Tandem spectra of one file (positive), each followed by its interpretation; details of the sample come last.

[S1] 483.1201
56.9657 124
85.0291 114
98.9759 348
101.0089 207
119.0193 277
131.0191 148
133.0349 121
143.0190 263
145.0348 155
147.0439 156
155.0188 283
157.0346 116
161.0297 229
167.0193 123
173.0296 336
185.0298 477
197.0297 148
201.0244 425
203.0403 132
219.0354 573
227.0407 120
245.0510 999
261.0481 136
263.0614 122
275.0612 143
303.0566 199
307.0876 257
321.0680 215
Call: Precursor loses C6H10O5 to 321.0680, C6H8O6 to 307.0876, C6H12O6 to 303.0566. By mass alone: 85.0291 C4H5O2+. Tentative formulas, best first: C22H24N2NaO7S+ 0.14. Collision energy 27.5.

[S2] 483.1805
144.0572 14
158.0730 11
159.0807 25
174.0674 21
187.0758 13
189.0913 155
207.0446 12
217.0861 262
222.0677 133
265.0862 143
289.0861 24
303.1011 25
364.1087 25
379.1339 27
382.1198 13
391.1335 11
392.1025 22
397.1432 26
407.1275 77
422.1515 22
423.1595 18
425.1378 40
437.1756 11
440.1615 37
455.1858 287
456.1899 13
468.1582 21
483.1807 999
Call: Precursor loses CO to 455.1858. Tentative formulas, best first: C22H31N2O8S+ 0.19. Collision energy 27.5.

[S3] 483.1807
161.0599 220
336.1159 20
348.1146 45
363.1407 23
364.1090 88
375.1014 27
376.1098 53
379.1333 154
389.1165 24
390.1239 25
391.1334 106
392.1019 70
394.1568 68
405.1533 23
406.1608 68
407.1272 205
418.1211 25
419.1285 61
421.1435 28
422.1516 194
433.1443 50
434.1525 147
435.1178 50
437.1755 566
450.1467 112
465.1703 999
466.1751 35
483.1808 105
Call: Precursor loses H2O to 465.1703, CH2O2 to 437.1755. Tentative formulas, best first: C22H31N2O8S+ 0.09. Collision energy 27.5.

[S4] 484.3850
55.0551 33
57.0708 286 C4H9+
69.0706 24
71.0863 310 C5H11+
73.0655 51 C4H9O+
74.0606 20
81.0708 23
83.0862 30
85.1018 260 C6H13+
87.0446 43 C4H7O2+
89.0604 999 C4H9O2+
99.1172 23
102.0918 20
117.0914 52 C6H13O2+
130.0864 27
133.0861 444 C6H13O3+
141.1637 43 C10H21+
177.1126 146 C8H17O4+
185.1902 55 C12H25O+
200.2015 22
221.1384 33
228.2324 35
229.2166 63 C14H29O2+
273.2422 63
283.2632 37
327.2022 69 C14H31O8+ (loss of C10H23N)
423.3298 21
467.3569 117
Call: Tentatively CCCCCCCCCCOCCOCCOCCOCCOCCOCCOCCO or a related isomer (C24H50O8, [M+NH4]+). Class: Organooxygen compounds. (p = 0.67). Collision energy 27.5.
Ranked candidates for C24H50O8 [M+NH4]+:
CCCCCCCCCCOCCOCCOCCOCCOCCOCCOCCO 0.67
not listed 0.33

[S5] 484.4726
55.0552 22 C4H7+
57.0708 178 C4H9+
58.0660 19 C3H8N+
67.0551 29 C5H7+
69.0707 28 C5H9+
70.0659 166 C4H8N+
71.0863 87 C5H11+
73.0293 21 C3H5O2+
81.0706 33 C6H9+
83.0861 23 C6H11+
85.1018 43 C6H13+
88.0763 217 C4H10NO+
95.0861 38 C7H11+
97.1015 11
102.0919 159 C5H12NO+
106.0864 11
109.1016 15
228.2324 420 C14H30NO+
246.2428 33 C14H32NO2+
255.2320 128 C16H31O2+
256.2637 111 C16H34NO+
283.2632 458 C18H35O2+
484.4727 999 precursor
Call: Tentative composition C30H62NO3+. (p = 0.75). Collision energy 27.5.

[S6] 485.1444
107.0496 660 C7H7O+
161.0600 457 C10H9O2+
266.0939 446 C17H14O3+•
269.0811 318 C16H13O4+
271.0977 262 C16H15O4+
272.1048 430 C16H16O4+•
277.0861 259 C18H13O3+
279.1019 454 C18H15O3+
281.0810 410 C17H13O4+
282.0886 325 C17H14O4+•
283.0969 239 C17H15O4+
291.1017 282 C19H15O3+ (loss of C6H10O7)
292.1091 254
293.1169 534
297.1123 346 C18H17O4+ (loss of C7H8O6)
307.1329 645 C20H19O3+ (loss of C5H6O7)
309.1122 660 C19H17O4+ (loss of C6H8O6)
317.1161 245
319.0972 239 C20H15O4+ (loss of C5H10O6)
321.1119 354
322.1198 265 C20H18O4+•
325.1070 362 C19H17O5+ (loss of C6H8O5)
335.1279 894 C21H19O4+ (loss of C4H6O6)
339.1227 397 C20H19O5+ (loss of C5H6O5)
353.1382 505 C21H21O5+ (loss of C4H4O5)
363.1230 999 C22H19O5+ (loss of C3H6O5)
381.1335 907 C22H21O6+ (loss of C3H4O4)
399.1441 388 C22H23O7+ (loss of C3H2O3)
Call: Tentative composition C25H25O10+. (p = 0.83). Collision energy 27.5.

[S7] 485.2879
55.0551 46 C4H7+
57.0343 88 C3H5O+
57.0708 285 C4H9+
67.0551 42 C5H7+
69.0706 79 C5H9+
71.0866 146 C5H11+
81.0706 128 C6H9+
83.0861 45 C6H11+
85.1019 124 C6H13+
95.0864 120 C7H11+
98.9849 117 H4O4P+
109.1019 50 C8H13+
133.1015 48 C10H13+
145.8692 26
149.1665 27
155.0101 84 C3H8O5P+
250.2013 37
313.2740 999 C19H37O3+ (loss of C3H9O6P)
Call: A weak lead: LPG 16:0, C22H45O9P, [M+H]+. (p = 0.67). Collision energy 27.5.

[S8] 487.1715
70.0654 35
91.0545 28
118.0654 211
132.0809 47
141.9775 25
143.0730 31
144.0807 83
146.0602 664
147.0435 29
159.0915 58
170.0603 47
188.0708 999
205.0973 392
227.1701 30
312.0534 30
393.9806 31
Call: Tentative formulas, best first: C24H27N2O9+ 0.85. Top candidate: [M+H]+ of C24H26N2O9. Under C24H27N2O9+: main product ions: 205.0973 C11H13N2O2+, 188.0708 C11H10NO2+, 170.0603 C11H8NO+, 159.0915 C10H11N2+, 146.0602 C9H8NO+, 144.0807 C10H10N+, 132.0809 C9H10N+, 118.0654 C8H8N+. Collision energy 27.5.

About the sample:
Organism listed for the study: Arundina graminifolia
Mass spectrometer: Q Exactive
Project: Reference metabolome of Arundina graminifolia, several tissues, redundant spectra removed
